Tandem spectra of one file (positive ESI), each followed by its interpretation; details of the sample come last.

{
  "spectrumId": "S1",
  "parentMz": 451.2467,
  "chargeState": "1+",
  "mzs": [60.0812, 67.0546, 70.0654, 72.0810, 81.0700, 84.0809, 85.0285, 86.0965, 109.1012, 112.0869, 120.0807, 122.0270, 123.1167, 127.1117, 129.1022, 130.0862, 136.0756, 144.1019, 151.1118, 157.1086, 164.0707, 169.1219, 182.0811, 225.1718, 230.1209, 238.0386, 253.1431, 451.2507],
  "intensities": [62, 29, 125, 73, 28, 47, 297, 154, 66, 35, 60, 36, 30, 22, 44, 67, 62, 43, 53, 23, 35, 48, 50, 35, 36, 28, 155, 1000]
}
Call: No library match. No confident formula. By mass alone: 123.1167 C9H15+, 120.0807 C8H10N+, 109.1012 C8H13+, 86.0965 C5H12N+, 85.0285 C4H5O2+, 84.0809 C5H10N+, 81.0700 C6H9+, 72.0810 C4H10N+, 70.0654 C4H8N+, 67.0546 C5H7+, 60.0812 C3H10N+. Often a marker: 120.0807 (phenylalanine immonium), 86.0965 (leucine or isoleucine immonium), 85.0285 (the acylcarnitine marker); isomers are possible. Retention time: 168 s.

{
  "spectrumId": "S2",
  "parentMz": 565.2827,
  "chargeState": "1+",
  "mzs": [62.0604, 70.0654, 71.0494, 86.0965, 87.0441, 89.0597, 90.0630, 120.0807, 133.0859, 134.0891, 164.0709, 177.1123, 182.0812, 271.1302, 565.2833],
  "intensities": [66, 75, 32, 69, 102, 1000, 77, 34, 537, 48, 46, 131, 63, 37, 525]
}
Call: Ion C24H46NaO13+, likely [M+Na]+ of C24H46O13; structure open. This ion alone may not settle the call. Retention time: 169 s.
Assigned peaks: 87.0441: C4H7O2+; 89.0597: C4H9O2+; 133.0859: C6H13O3+; 177.1123: C8H17O4+; 565.2833: precursor

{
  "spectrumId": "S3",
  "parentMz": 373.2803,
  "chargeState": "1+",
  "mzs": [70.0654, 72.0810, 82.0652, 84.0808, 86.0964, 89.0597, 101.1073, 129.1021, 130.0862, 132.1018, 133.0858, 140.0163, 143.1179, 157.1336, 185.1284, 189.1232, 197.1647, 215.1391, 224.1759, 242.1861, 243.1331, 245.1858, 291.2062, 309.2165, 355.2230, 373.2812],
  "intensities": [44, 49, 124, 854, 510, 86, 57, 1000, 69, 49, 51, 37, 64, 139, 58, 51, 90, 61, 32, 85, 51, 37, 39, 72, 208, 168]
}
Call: [M+H]+ of C18H36N4O4; a weak lead is Lys-Leu-Ile, CCC(C)C(NC(=O)C(CC(C)C)NC(=O)C(N)CCCCN)C(=O)O or something close to it. Likely class: Polypeptides. Retention time: 172 s.
Assigned peaks: 70.0654: C4H8N+; 72.0810: C4H10N+; 82.0652: C5H8N+; 84.0808: C5H10N+; 86.0964: C5H12N+; 101.1073: C5H13N2+; 129.1021: C6H13N2O+; 130.0862: C6H12NO2+; 132.1018: C6H14NO2+; 143.1179: C7H15N2O+; 157.1336: C8H17N2O+; 185.1284: C9H17N2O2+ loss of C9H20N2O2; 189.1232: C8H17N2O3+ loss of C10H20N2O; 197.1647: C11H21N2O+ loss of C7H16N2O3; 215.1391: C10H19N2O3+ loss of C8H18N2O; 242.1861: C12H24N3O2+ loss of C6H13NO2; 243.1331: C11H19N2O4+ loss of C7H18N2; 309.2165: C17H29N2O3+ loss of CH8N2O; 373.2812: precursor

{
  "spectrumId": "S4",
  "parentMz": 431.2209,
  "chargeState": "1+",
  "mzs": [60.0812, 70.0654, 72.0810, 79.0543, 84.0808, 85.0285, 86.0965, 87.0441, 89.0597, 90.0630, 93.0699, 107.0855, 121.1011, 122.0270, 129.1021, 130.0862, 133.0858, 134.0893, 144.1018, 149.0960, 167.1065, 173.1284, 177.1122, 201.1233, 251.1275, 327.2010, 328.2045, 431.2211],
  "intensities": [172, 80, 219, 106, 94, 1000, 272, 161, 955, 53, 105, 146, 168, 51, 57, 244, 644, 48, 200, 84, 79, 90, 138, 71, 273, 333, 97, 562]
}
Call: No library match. No confident formula. By mass alone: 107.0855 C8H11+, 93.0699 C7H9+, 89.0597 C4H9O2+, 87.0441 C4H7O2+, 86.0965 C5H12N+, 85.0285 C4H5O2+, 84.0808 C5H10N+, 79.0543 C6H7+, 72.0810 C4H10N+, 70.0654 C4H8N+, 60.0812 C3H10N+. Often a marker: 89.0597 (polyethylene glycol unit), 86.0965 (leucine or isoleucine immonium), 85.0285 (the acylcarnitine marker); isomers are possible. Retention time: 167 s.

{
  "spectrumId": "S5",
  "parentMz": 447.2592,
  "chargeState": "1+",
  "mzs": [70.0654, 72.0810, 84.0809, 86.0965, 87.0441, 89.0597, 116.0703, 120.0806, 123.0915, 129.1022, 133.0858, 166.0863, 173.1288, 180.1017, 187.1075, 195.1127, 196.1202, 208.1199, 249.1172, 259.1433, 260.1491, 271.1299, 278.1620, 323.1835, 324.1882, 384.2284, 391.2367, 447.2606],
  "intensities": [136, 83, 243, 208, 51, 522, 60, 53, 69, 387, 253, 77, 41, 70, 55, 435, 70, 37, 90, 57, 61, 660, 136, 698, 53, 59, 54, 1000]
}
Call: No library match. Candidate ion formulas, none certain: C23H35N4O5+ (score 0.11, explains 96%). By mass alone: 123.0915 C7H11N2+, 120.0806 C8H10N+, 116.0703 C5H10NO2+, 89.0597 C4H9O2+, 87.0441 C4H7O2+, 86.0965 C5H12N+, 84.0809 C5H10N+, 72.0810 C4H10N+, 70.0654 C4H8N+. Often a marker: 89.0597 (polyethylene glycol unit), 86.0965 (leucine or isoleucine immonium), 84.0809 (lysine or pipecolate immonium); isomers are possible. Retention time: 170 s.

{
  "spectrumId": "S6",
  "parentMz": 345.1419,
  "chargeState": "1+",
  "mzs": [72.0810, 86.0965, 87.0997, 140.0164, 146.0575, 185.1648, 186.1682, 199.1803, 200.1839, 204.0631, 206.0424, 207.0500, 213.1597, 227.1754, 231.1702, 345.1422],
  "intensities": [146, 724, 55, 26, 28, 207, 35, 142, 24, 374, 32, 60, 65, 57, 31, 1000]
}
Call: [M+H]+ of C18H20N2O5; a weak lead is Tyr-Tyr, NC(Cc1ccc(O)cc1)C(=O)NC(Cc1ccc(O)cc1)C(=O)O or something close to it. This spectrum alone may not be enough to confirm it. Retention time: 168 s.
Assigned peaks: 72.0810: C4H10N+; 86.0965: C5H12N+; 345.1422: precursor
Structure candidates for C18H20N2O5 [M+H]+, most likely first: 0.52 Tyr-Tyr, NC(Cc1ccc(O)cc1)C(=O)NC(Cc1ccc(O)cc1)C(=O)O; 0.48 other

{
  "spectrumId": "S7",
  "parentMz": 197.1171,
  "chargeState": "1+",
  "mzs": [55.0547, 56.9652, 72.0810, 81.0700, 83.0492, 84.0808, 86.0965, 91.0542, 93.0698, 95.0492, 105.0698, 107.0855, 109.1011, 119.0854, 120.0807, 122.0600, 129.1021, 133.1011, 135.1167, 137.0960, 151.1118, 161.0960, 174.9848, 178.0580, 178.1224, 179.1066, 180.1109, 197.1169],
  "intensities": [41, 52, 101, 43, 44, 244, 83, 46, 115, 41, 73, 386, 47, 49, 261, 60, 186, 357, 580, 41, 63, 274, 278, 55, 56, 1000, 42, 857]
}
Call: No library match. No confident formula. Neutral losses: H2O to 179.1066, 2 H2O to 161.0960, CH2O2 + H2O to 133.1011. By mass alone: 151.1118 C10H15O+, 135.1167 C10H15+, 133.1011 C10H13+, 120.0807 C8H10N+, 107.0855 C8H11+, 105.0698 C8H9+, 93.0698 C7H9+, 86.0965 C5H12N+, 72.0810 C4H10N+. Often a marker: 120.0807 (phenylalanine immonium); isomers are possible. Retention time: 173 s.

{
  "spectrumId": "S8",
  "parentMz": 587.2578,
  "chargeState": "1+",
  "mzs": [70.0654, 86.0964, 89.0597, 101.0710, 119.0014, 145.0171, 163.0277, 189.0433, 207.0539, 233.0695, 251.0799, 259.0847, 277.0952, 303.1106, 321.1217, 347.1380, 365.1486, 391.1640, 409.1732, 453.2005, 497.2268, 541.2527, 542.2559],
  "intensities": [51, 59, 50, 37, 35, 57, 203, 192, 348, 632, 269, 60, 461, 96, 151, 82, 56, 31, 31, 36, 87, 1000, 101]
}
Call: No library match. No confident formula. Neutral losses: CH2O2 to 541.2527. By mass alone: 86.0964 C5H12N+, 70.0654 C4H8N+. Retention time: 171 s.

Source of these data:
Species: Homo sapiens
Acquired on: Q Exactive
Study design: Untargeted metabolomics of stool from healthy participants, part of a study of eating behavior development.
This injection: clinical group: healthy; material: stool; method: C18 RP-UHPLC, Q Exactive, positive mode; extract: ethanol-water (9:1)
Dataset: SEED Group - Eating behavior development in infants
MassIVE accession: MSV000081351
